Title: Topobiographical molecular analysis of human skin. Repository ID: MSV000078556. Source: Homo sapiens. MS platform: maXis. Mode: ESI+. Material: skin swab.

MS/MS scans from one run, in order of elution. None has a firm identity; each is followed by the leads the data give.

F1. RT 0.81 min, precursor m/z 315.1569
104.062=41, 105.033=238 (C7H5O+), 106.035=40, 122.096=36, 127.076=45 (C7H11O2+), 132.041=38, 138.115=45, 149.059=1000 (C9H9O2+), 150.062=126, 155.104=41 (C7H16NaO2+)
157.085=67 (C8H13O3+), 165.872=43, 169.034=41, 172.038=38, 173.096=38, 181.097=45, 185.165=40, 201.124=38, 203.054=38, 208.065=38
215.019=38, 215.132=36, 245.058=38, 267.999=41, 291.031=50, 296.143=36, 301.808=38, 313.328=49
-> Ion formula probably C17H24NaO4+.
Candidates for C17H24O4 [M+Na]+, with the chance of each: 2-octanoyloxyethyl benzoate, CCCCCCCC(=O)OCCOC(=O)c1ccccc1, p=19%; 2-(2-ethylhexanoyloxy)ethyl benzoate, CCCCC(CC)C(=O)OCCOC(=O)c1ccccc1, p=5%; other, p=76%

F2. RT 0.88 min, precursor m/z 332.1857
105.033=218 (C7H5O+), 106.038=60, 107.040=26, 122.033=21, 127.148=26, 130.065=22, 132.079=24, 149.060=1000 (C9H9O2+), 150.063=150, 150.987=22
151.062=21, 154.076=24, 157.065=27, 171.057=22, 181.056=29, 183.138=25, 195.079=22, 209.110=22, 214.981=22, 226.160=22
244.088=21, 251.060=24, 258.100=26, 260.001=22, 299.100=25, 300.693=29, 321.838=24, 327.153=24
-> Ion formula probably C19H26NO4+. Class: Benzene and substituted derivatives.

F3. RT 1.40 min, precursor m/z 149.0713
104.052=121, 105.033=1000 (C7H5O+ loss of CH4N2), 113.963=121, 118.045=168, 122.026=150, 132.002=208, 132.043=202 (C8H6NO+ loss of NH3), 134.038=144, 138.027=110, 141.063=133
-> Ion formula probably C8H9N2O+.

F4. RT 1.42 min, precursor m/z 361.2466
101.082=38, 105.033=294 (C7H5O+), 106.037=36, 119.016=40, 119.083=32, 123.043=38, 135.076=38, 145.063=38, 163.075=1000 (C10H11O2+), 164.079=218
165.081=85, 183.106=31, 195.075=36, 203.059=34, 221.135=34, 230.114=103 (C14H16NO2+), 230.151=41 (C15H20NO+), 247.054=45, 260.161=32, 271.782=45
274.087=36, 282.074=36, 283.130=47, 284.131=38, 296.098=40, 303.080=56, 359.082=32, 359.170=29
-> C21H33N2O3+; most likely C21H32N2O3 as [M+H]+. No structure assigned.

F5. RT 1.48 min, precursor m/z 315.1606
95.081=37, 105.034=249 (C7H5O+), 106.036=88, 117.001=36, 122.026=30, 145.056=28, 148.958=33, 149.059=1000 (C9H9O2+), 150.063=131, 151.070=28
183.100=28, 221.158=39, 227.007=30, 227.060=30, 263.230=33, 267.048=31, 267.072=39, 284.131=28, 286.058=30, 296.947=28
298.134=30, 300.194=34
-> Ion formula probably C19H23O4+. This scan alone may not settle the call.
Candidates for C19H22O4 [M+H]+, with the chance of each: 2-(4-butoxyphenoxy)ethyl benzoate, CCCCOc1ccc(OCCOC(=O)c2ccccc2)cc1, p=9%; 2-[1-(4-ethylphenoxy)ethoxy]ethyl benzoate, CCc1ccc(OC(C)OCCOC(=O)c2ccccc2)cc1, p=3%; 2-[2-(1-phenylethoxy)ethoxy]ethyl benzoate, CC(OCCOCCOC(=O)c1ccccc1)c1ccccc1, p=3%; other, p=85%

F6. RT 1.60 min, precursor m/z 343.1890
104.920=52, 105.033=543 (C7H5O+), 106.041=52, 157.009=60, 163.075=1000 (C10H11O2+), 164.078=312, 181.074=66, 183.101=58 (C10H15O3+), 192.969=63, 197.134=55
211.128=50, 214.108=71, 215.025=68, 223.138=68, 231.029=55, 231.168=50, 233.083=63, 237.042=50, 283.033=50, 298.100=58
327.090=60, 329.130=60, 341.261=45
-> Ion formula probably C21H27O4+. This scan alone may not settle the call.

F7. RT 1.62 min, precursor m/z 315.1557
80.880=20, 105.033=247 (C7H5O+), 106.037=46, 109.101=31, 147.098=21, 149.059=1000 (C9H9O2+), 150.062=253, 177.063=24, 189.089=24, 225.025=26
241.091=25, 268.084=20
-> Ion formula probably C19H23O4+. This scan alone may not settle the call.
Candidates for C19H22O4 [M+H]+, with the chance of each: 2-(4-butoxyphenoxy)ethyl benzoate, CCCCOc1ccc(OCCOC(=O)c2ccccc2)cc1, p=8%; 2-[1-(4-ethylphenoxy)ethoxy]ethyl benzoate, CCc1ccc(OC(C)OCCOC(=O)c2ccccc2)cc1, p=3%; 2-[2-(1-phenylethoxy)ethoxy]ethyl benzoate, CC(OCCOCCOC(=O)c1ccccc1)c1ccccc1, p=3%; other, p=86%

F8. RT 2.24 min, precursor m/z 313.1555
105.033=417 (C7H5O+), 105.070=514 (C8H9+), 107.047=75 (C7H7O+), 117.070=156 (C9H9+), 135.080=153 (C9H11O+), 144.006=112, 149.059=1000 (C9H9O2+), 149.092=81 (C5H13N2O3+), 150.064=178, 151.079=81
162.021=346, 179.046=386, 185.075=174, 197.081=125, 207.128=78, 209.076=178, 215.069=81 (C13H11O3+ loss of C5H10N2), 217.085=78 (C13H13O3+ loss of C5H8N2), 241.137=75, 243.054=78
251.094=97, 253.182=78, 263.086=118, 281.103=112, 293.105=78, 295.127=81, 297.050=81, 311.146=90
-> Ion formula probably C18H21N2O3+.

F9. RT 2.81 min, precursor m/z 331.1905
105.033=224 (C7H5O+), 115.054=84 (C9H7+), 129.069=71 (C10H9+), 137.060=321 (C8H9O2+), 149.059=1000 (C9H9O2+), 151.077=317, 151.112=106 (C10H15O+), 152.078=67, 163.073=105 (C10H11O2+), 165.070=97 (C13H9+)
175.074=84 (C11H11O2+), 182.066=73, 189.090=140 (C12H13O2+), 195.080=68, 197.061=111, 209.116=81 (C12H17O3+), 210.067=106, 219.077=68, 225.083=89, 227.106=116 (C15H15O2+)
253.085=84, 254.127=70, 255.100=327, 281.112=73, 285.112=211, 287.127=370 (C17H19O4+ loss of C3H8), 311.122=73, 313.143=260
-> Ion formula probably C20H27O4+.

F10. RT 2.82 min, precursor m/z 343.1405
97.028=22, 105.033=86 (C7H5O+), 110.035=20, 123.007=32, 125.024=29, 127.040=31, 138.028=35, 140.047=73 (C10H6N+), 155.070=54 (C8H11O3+), 163.075=289 (C10H11O2+)
164.078=35, 181.049=1000, 182.052=127, 199.059=158 (C10H7N4O+), 325.091=186
-> Ion formula probably C17H19N4O4+. This scan alone may not settle the call.

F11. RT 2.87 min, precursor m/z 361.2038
105.033=438 (C7H5O+), 119.090=79, 123.042=125 (C7H7O2+), 135.115=85 (C10H15+), 137.059=100 (C8H9O2+), 151.079=131, 157.068=85, 163.075=1000 (C10H11O2+), 164.079=426, 167.074=76
181.085=252 (C10H13O3+), 189.090=298 (C12H13O2+), 193.110=91, 196.087=76, 197.098=76, 203.045=112, 203.083=76, 209.064=82, 235.074=97, 239.122=79
249.080=97, 285.110=176, 288.086=82, 311.133=134, 315.117=109, 316.127=109, 317.136=201 (C18H21O5+ loss of C3H8), 343.154=137
-> Ion formula probably C21H29O5+. This scan alone may not settle the call.

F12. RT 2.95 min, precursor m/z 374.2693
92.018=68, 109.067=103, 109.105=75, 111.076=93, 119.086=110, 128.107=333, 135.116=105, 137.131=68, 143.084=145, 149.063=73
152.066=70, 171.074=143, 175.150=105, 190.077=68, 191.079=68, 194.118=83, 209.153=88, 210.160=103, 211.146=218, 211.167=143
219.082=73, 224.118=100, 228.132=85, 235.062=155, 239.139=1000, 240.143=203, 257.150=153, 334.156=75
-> Ion formula probably C23H36NO3+. Some main peaks are unassigned, so the spectrum may be mixed.

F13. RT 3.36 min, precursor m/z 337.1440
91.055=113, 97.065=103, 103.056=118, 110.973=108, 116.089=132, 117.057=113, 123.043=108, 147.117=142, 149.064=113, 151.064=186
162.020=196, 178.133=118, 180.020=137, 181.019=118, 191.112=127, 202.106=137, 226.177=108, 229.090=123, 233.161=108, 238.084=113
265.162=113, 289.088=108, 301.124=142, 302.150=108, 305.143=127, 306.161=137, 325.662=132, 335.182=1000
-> Ion formula probably C19H22NaO4+. This ion alone may not settle the call.

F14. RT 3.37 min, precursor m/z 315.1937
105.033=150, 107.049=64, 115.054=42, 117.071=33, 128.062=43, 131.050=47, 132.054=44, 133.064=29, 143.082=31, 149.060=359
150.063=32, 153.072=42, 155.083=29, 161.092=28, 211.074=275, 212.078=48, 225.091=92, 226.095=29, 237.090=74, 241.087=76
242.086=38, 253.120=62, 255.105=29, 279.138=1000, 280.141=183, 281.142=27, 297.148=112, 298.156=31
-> Probably not a sample metabolite as such: calcium adduct ion, CaC12H32N2O3Na+.

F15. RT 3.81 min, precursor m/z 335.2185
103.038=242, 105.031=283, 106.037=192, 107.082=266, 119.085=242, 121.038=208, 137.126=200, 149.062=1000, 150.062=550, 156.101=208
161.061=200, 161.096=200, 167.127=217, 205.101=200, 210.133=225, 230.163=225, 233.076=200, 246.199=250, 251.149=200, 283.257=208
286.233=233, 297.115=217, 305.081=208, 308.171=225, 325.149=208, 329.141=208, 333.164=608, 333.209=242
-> Ion formula probably C20H31O4+. This scan alone may not settle the call.

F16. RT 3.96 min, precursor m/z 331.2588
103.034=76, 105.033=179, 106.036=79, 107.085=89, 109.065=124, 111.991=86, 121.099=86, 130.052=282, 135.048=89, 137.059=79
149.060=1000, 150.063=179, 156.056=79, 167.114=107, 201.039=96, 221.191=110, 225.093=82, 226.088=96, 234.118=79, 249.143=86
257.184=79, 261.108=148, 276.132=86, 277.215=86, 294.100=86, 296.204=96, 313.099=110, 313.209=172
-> Ion formula probably C20H36NaO2+. This ion alone may not settle the call.

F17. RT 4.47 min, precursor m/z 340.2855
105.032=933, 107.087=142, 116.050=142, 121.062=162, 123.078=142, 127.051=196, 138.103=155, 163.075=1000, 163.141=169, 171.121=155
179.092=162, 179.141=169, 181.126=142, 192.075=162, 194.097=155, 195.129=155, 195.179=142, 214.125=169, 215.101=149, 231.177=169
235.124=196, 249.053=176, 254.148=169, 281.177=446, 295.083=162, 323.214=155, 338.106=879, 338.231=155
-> Ion formula probably C20H38NO3+.

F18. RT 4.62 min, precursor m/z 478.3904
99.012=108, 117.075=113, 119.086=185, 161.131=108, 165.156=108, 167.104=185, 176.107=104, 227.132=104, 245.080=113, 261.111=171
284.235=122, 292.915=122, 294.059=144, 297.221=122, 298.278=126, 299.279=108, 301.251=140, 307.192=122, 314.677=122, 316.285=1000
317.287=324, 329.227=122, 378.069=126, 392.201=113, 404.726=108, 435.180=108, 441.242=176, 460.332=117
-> Ion formula probably C29H52NO4+.

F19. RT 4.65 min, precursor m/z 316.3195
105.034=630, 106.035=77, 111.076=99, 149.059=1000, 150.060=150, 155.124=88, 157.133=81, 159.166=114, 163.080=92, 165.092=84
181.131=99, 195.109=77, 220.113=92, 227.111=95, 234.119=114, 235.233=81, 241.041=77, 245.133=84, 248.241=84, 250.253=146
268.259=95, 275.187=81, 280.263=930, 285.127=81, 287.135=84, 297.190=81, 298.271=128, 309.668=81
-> Ion formula probably C19H42NO2+. This scan alone may not settle the call.
